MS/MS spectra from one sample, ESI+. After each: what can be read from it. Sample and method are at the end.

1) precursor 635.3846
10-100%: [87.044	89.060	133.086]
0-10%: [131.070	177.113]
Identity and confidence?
Likely HO-PEG14-OH, OCCOCCOCCOCCOCCOCCOCCOCCOCCOCCOCCOCCOCCOCCO (C28H58O15, [M+H]+). Retention time: 2.9 min.
Chance of each structure for C28H58O15 [M+H]+: HO-PEG14-OH, OCCOCCOCCOCCOCCOCCOCCOCCOCCOCCOCCOCCOCCOCCO 0.83; none of these 0.17
Peak assignments: 177.113: C8H17O4+ (piece *CCOCCOCCOCCO); 133.086: C6H13O3+ (piece *CCOCCOCCO); 89.060: C4H9O2+ (piece *CCOCCO); 87.044: C4H7O2+

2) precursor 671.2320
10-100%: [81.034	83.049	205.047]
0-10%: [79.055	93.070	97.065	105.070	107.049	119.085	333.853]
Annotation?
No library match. Formula: undetermined. Small ions: 119.085 C9H11+, 107.049 C7H7O+, 105.070 C8H9+, 97.065 C6H9O+, 93.070 C7H9+, 83.049 C5H7O+, 81.034 C5H5O+, 79.055 C6H7+. Retention time: 3.0 min.

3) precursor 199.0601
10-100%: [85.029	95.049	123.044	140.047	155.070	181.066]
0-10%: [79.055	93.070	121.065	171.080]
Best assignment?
Likely Syringic acid, COc1cc(C(=O)O)cc(OC)c1O (C9H10O5, [M+H]+). Class: Benzene and substituted derivatives. Retention time: 3.1 min.
Chance of each structure for C9H10O5 [M+H]+: Syringic acid, COc1cc(C(=O)O)cc(OC)c1O 0.77; none of these 0.23
Peak assignments: 155.070: C8H11O3+ (CO2 lost); 140.047: C7H8O3+•; 123.044: C7H7O2+ (C2H4O3 lost); 121.065: C8H9O+ (CH2O4 lost); 95.049: C6H7O+; 93.070: C7H9+; 85.029: C4H5O2+; 79.055: C6H7+

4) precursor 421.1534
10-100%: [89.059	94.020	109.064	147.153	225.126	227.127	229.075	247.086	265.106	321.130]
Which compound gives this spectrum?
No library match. Formula: undetermined. Small ions: 89.059 C4H9O2+. Often a marker: 89.059 (polyethylene glycol unit); isomers are possible. Retention time: 3.1 min.

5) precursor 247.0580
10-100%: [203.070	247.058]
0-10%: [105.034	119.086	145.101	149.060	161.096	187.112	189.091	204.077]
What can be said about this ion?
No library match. Formula: undetermined. Small ions: 119.086 C9H11+. Retention time: 3.1 min.

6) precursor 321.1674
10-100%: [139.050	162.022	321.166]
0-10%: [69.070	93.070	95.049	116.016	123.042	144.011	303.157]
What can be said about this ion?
Best ion formula, uncertain: C16H26NaO5+. A better scan would help confirm this. Retention time: 3.2 min.

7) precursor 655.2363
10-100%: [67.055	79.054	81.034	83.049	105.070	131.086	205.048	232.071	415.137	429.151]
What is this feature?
C32H40NaO13+; most likely C32H40O13 as [M+Na]+. No structure assigned. Retention time: 3.2 min.
Peak assignments: 429.151: C21H26NaO8+; 415.137: C20H24NaO8+; 232.071: C11H13NaO4+•; 205.048: C9H10NaO4+; 131.086: C10H11+; 105.070: C8H9+; 83.049: C5H7O+; 81.034: C5H5O+; 79.054: C6H7+; 67.055: C5H7+

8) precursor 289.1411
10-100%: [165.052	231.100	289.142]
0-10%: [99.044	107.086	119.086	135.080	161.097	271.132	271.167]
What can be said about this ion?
Best ion formula, uncertain: C15H22NaO4+. A better scan would help confirm this. Retention time: 3.2 min.
Peak assignments: 289.142: C15H22NaO4+ (precursor); 165.052: C7H10NaO3+; 161.097: C11H13O+; 135.080: C9H11O+; 119.086: C9H11+; 107.086: C8H11+; 99.044: C5H7O2+

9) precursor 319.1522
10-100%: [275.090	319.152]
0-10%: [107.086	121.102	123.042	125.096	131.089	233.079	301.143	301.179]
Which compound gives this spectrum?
Best ion formula, uncertain: C16H24NaO5+. Retention time: 3.5 min.
Peak assignments: 319.152: C16H24NaO5+ (precursor); 275.090: C13H16NaO5+ (C3H8 lost); 233.079: C11H14NaO4+ (C5H10O lost); 125.096: C8H13O+; 123.042: C5H8NaO2+; 121.102: C9H13+; 107.086: C8H11+

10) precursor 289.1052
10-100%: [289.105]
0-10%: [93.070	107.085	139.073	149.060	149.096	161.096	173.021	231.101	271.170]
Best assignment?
C14H18NaO5+; most likely C14H18O5 as [M+Na]+. No structure assigned. Retention time: 3.5 min.
Peak assignments: 289.105: C14H18NaO5+ (precursor); 231.101: C14H15O3+ (H3NaO2 lost); 173.021: C8H6NaO3+; 161.096: C11H13O+; 149.096: C10H13O+; 149.060: C9H9O2+; 139.073: C6H12NaO2+; 107.085: C8H11+; 93.070: C7H9+

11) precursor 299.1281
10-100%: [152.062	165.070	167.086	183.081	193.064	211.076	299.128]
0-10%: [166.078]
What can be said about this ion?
C18H19O4+; most likely C18H18O4 as [M+H]+. No structure assigned. Retention time: 3.6 min.
Peak assignments: 299.128: C18H19O4+ (precursor); 211.076: C14H11O2+ (C4H8O2 lost); 193.064: C14H9O+; 183.081: C13H11O+; 167.086: C13H11+; 165.070: C13H9+; 152.062: C12H8+•

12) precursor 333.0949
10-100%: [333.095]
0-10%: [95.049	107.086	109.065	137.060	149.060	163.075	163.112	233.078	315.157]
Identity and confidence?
Best ion formula, uncertain: C15H18NaO7+. Retention time: 3.6 min.
Chance of each structure for C15H18O7 [M+Na]+: Mellitoxin, C=C(C)C1(O)C2OC(=O)C1C1(O)C3OC3C3(CO3)C1(C)C2O 0.21; none of these 0.79
Peak assignments: 333.095: C15H18NaO7+ (precursor); 233.078: C11H14NaO4+; 163.112: C11H15O+; 163.075: C10H11O2+; 149.060: C9H9O2+; 137.060: C8H9O2+; 109.065: C7H9O+; 107.086: C8H11+; 95.049: C6H7O+

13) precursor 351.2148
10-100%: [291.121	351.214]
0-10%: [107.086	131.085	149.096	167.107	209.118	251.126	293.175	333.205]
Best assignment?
Best ion formula, uncertain: C18H32NaO5+. This ion alone may not settle the call. Retention time: 3.6 min.
Peak assignments: 351.214: C18H32NaO5+ (precursor); 333.205: C18H30NaO4+ (H2O lost); 251.126: C12H20NaO4+; 209.118: C12H17O3+; 167.107: C10H15O2+; 149.096: C10H13O+; 131.085: C10H11+; 107.086: C8H11+

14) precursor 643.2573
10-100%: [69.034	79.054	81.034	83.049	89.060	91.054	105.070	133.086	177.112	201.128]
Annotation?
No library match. Formula: undetermined. Small ions: 133.086 C6H13O3+, 105.070 C8H9+, 91.054 C7H7+, 89.060 C4H9O2+, 83.049 C5H7O+, 81.034 C5H5O+, 79.054 C6H7+, 69.034 C4H5O+. Often a marker: 133.086 (polyethylene glycol unit), 89.060 (polyethylene glycol unit); isomers are possible. Retention time: 3.6 min.

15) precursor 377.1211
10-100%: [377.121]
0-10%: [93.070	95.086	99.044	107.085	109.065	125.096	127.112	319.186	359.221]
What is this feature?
Best ion formula, uncertain: C17H22NaO8+. Retention time: 3.6 min.
Peak assignments: 377.121: C17H22NaO8+ (precursor); 127.112: C8H15O+; 125.096: C8H13O+; 109.065: C7H9O+; 107.085: C8H11+; 99.044: C5H7O2+; 95.086: C7H11+; 93.070: C7H9+

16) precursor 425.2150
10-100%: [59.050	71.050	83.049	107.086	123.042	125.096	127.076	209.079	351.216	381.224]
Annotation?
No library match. Formula candidates: C20H34NaO8+, score 0.25. Mass differences fit C2H2O3 to 351.216. Small ions: 127.076 C7H11O2+, 125.096 C8H13O+, 107.086 C8H11+, 83.049 C5H7O+, 71.050 C4H7O+, 59.050 C3H7O+. Retention time: 3.6 min.

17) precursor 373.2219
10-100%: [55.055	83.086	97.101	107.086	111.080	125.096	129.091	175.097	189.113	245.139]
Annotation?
Best ion formula, uncertain: C19H33O7+. Retention time: 3.6 min.
Peak assignments: 245.139: C12H21O5+; 189.113: C9H17O4+; 175.097: C8H15O4+; 129.091: C7H13O2+; 125.096: C8H13O+; 111.080: C7H11O+; 107.086: C8H11+; 97.101: C7H13+; 83.086: C6H11+; 55.055: C4H7+

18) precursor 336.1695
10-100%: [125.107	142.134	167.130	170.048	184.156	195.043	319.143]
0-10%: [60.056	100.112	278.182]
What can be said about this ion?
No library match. Formula candidates: C12H26N5O4S+, score 0.28. Mass differences fit NH3 to 319.143. Small ions: 167.130 C8H15N4+, 142.134 C7H16N3+, 125.107 C7H13N2+, 100.112 C6H14N+. Retention time: 3.6 min.

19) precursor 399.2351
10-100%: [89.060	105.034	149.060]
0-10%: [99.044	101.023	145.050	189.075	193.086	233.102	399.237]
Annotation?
C19H36NaO7+; most likely C19H36O7 as [M+Na]+. No structure assigned. A better scan would help confirm this. Retention time: 3.7 min.
Peak assignments: 399.237: C19H36NaO7+ (precursor); 233.102: C10H17O6+; 193.086: C11H13O3+; 149.060: C9H9O2+; 145.050: C6H9O4+; 105.034: C7H5O+; 99.044: C5H7O2+; 89.060: C4H9O2+

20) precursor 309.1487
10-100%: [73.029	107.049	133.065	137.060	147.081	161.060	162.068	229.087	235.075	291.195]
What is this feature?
Best ion formula, uncertain: C20H21O3+. Retention time: 3.7 min.
Chance of each structure for C20H22O4 [M+H-H2O]+: Galeon, COc1cc2ccc1Oc1cc(ccc1O)CCC(=O)CCCC2 0.10; none of these 0.90
Peak assignments: 235.075: C16H11O2+ (C4H10O lost); 162.068: C10H10O2+•; 161.060: C10H9O2+; 147.081: C10H11O+; 137.060: C8H9O2+; 133.065: C9H9O+; 107.049: C7H7O+; 73.029: C3H5O2+

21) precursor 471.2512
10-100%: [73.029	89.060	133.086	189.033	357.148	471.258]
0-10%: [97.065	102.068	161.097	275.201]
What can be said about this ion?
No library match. Formula candidates: C23H39N2O6S+, score 0.19. Small ions: 133.086 C6H13O3+, 97.065 C6H9O+, 89.060 C4H9O2+, 73.029 C3H5O2+. Often a marker: 89.060 (polyethylene glycol unit); isomers are possible. Retention time: 3.7 min.

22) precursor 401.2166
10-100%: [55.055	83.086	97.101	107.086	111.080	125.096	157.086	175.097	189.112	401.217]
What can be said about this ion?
Best ion formula, uncertain: C20H33O8+. Retention time: 3.8 min.
Peak assignments: 401.217: C20H33O8+ (precursor); 189.112: C9H17O4+; 175.097: C8H15O4+; 157.086: C8H13O3+; 125.096: C8H13O+; 111.080: C7H11O+; 107.086: C8H11+; 97.101: C7H13+; 83.086: C6H11+; 55.055: C4H7+

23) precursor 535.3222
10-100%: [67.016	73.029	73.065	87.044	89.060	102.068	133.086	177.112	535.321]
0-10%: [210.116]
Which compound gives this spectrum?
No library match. Formula candidates: C25H47N2O10+, score 0.33. Small ions: 133.086 C6H13O3+, 89.060 C4H9O2+, 87.044 C4H7O2+, 73.065 C4H9O+, 73.029 C3H5O2+. Often a marker: 133.086 (polyethylene glycol unit), 89.060 (polyethylene glycol unit); isomers are possible. Retention time: 3.8 min.

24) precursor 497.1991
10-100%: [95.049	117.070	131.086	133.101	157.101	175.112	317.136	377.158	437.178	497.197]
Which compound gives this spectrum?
C22H34NaO11+; most likely C22H34O11 as [M+Na]+. No structure assigned. Retention time: 3.8 min.
Peak assignments: 497.197: C22H34NaO11+ (precursor); 437.178: C20H30NaO9+ (C2H4O2 lost); 377.158: C18H26NaO7+; 317.136: C16H22NaO5+; 175.112: C12H15O+; 157.101: C12H13+; 133.101: C10H13+; 131.086: C10H11+; 117.070: C9H9+; 95.049: C6H7O+

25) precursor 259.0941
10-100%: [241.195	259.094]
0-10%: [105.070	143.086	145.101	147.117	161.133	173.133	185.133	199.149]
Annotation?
Best ion formula, uncertain: C13H16NaO4+. This ion alone may not settle the call. Retention time: 3.9 min.
Peak assignments: 259.094: C13H16NaO4+ (precursor); 147.117: C11H15+; 145.101: C11H13+; 143.086: C11H11+; 105.070: C8H9+

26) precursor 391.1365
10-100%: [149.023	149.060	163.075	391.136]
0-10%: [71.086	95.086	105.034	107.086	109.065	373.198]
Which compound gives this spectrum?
Best ion formula, uncertain: C18H24NaO8+. A better scan would help confirm this. Retention time: 3.9 min.
Peak assignments: 391.136: C18H24NaO8+ (precursor); 163.075: C10H11O2+; 149.060: C9H9O2+; 149.023: C8H5O3+; 109.065: C7H9O+; 107.086: C8H11+; 105.034: C7H5O+; 95.086: C7H11+; 71.086: C5H11+

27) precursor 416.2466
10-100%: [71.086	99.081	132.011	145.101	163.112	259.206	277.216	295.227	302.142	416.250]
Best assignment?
C21H38NO5S+; most likely C21H37NO5S as [M+H]+. No structure assigned. Retention time: 3.9 min.
Chance of each structure for C21H37NO5S [M+H]+: CCCCCC(=O)CC(C=CCCCCCCCC(=O)O)SCC(N)C(=O)O (in silico) 0.07; CCCCCC(O)C(C=C=CCCCCCCCC(=O)O)SCC(N)C(=O)O (in silico) 0.03; none of these 0.90
Peak assignments: 416.250: C21H38NO5S+ (precursor); 302.142: C14H24NO4S+; 295.227: C18H31O3+; 277.216: C18H29O2+; 259.206: C18H27O+; 163.112: C11H15O+; 145.101: C11H13+; 132.011: C4H6NO2S+; 99.081: C6H11O+; 71.086: C5H11+

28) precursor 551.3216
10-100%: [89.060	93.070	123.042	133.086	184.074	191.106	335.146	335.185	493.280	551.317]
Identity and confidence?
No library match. Formula: undetermined. Small ions: 133.086 C6H13O3+, 93.070 C7H9+, 89.060 C4H9O2+. Often a marker: 133.086 (polyethylene glycol unit), 89.060 (polyethylene glycol unit); isomers are possible. Retention time: 3.9 min.

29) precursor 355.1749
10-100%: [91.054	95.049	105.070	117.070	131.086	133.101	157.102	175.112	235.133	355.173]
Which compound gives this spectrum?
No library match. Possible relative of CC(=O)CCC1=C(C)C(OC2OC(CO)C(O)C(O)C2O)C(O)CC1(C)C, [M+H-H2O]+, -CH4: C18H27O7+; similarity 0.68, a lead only. Formula candidates: C18H27O7+, score 0.85. If right, neutral C18H26O7, [M+H]+. Under C18H27O7+: fragment formulas: 235.133 C14H19O3+, 175.112 C12H15O+, 157.102 C12H13+, 133.101 C10H13+, 131.086 C10H11+, 117.070 C9H9+, 105.070 C8H9+, 95.049 C6H7O+, 91.054 C7H7+. Mass differences fit C6H12O6 to 175.112. Retention time: 3.9 min.

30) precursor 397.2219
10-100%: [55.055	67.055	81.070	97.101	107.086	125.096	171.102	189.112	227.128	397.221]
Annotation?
Best ion formula, uncertain: C21H33O7+. This ion alone may not settle the call. Retention time: 3.9 min.
Peak assignments: 397.221: C21H33O7+ (precursor); 227.128: C12H19O4+; 189.112: C9H17O4+; 171.102: C9H15O3+; 125.096: C8H13O+; 107.086: C8H11+; 97.101: C7H13+; 81.070: C6H9+; 67.055: C5H7+; 55.055: C4H7+

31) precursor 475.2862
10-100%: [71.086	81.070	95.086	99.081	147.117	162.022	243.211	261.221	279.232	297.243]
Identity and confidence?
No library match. Formula candidates: C31H39O4+, score 0.08. Small ions: 147.117 C11H15+, 99.081 C6H11O+, 95.086 C7H11+, 81.070 C6H9+, 71.086 C5H11+. Retention time: 4.0 min.

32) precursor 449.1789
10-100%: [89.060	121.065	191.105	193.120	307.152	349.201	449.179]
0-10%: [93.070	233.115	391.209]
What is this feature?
Best ion formula, uncertain: C21H30NaO9+. Retention time: 4.0 min.
Peak assignments: 449.179: C21H30NaO9+ (precursor); 307.152: C15H24NaO5+; 233.115: C12H18NaO3+; 193.120: C10H18NaO2+; 191.105: C10H16NaO2+; 121.065: C8H9O+; 93.070: C7H9+; 89.060: C4H9O2+

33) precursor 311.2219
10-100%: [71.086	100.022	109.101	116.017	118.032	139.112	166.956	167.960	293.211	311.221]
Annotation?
Best ion formula, uncertain: C18H31O4+. Retention time: 4.1 min.
Peak assignments: 311.221: C18H31O4+ (precursor); 293.211: C18H29O3+ (H2O lost); 139.112: C9H15O+; 109.101: C8H13+; 71.086: C5H11+

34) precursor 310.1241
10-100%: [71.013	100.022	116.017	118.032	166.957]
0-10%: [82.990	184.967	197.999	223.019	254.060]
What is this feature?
Best ion formula, uncertain: C12H25NO4PS+. Retention time: 4.1 min.
Chance of each structure for C12H24NO4PS [M+H]+: CCCCOP(=O)(OCCCC)SC=CC(=O)NC (in silico) 0.13; none of these 0.87
Peak assignments: 223.019: C7H12O4PS+ (C5H13N lost); 166.957: C3H4O4PS+; 118.032: C4H8NOS+; 116.017: C4H6NOS+; 100.022: C4H6NS+

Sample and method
Organism or sample type: Homo sapiens
Mass spectrometer: Q Exactive
Treatment: bacteriophage therapy with antibiotics
Extract: ethanol-water (1:1)
Clinical group: Staphylococcus aureus device infection
Material: skin swab
Time: day 10
Method: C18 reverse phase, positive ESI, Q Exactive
Title: Bacteriophage
Accession: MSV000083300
